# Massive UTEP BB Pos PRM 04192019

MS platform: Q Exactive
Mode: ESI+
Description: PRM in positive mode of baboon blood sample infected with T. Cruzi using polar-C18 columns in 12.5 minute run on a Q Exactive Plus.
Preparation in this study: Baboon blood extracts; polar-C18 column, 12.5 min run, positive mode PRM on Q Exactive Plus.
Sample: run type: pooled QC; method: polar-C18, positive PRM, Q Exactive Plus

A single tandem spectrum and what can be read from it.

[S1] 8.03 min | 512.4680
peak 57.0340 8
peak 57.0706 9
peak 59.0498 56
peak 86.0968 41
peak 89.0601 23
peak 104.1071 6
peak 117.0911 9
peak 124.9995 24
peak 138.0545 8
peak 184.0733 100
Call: Fragments with one fitting formula: 104.1071 C5H14NO+, 89.0601 C4H9O2+, 86.0968 C5H12N+, 59.0498 C3H7O+, 57.0706 C4H9+, 57.0340 C3H5O+. Commonly read as 89.0601 (polyethylene glycol unit), though other structures fit.
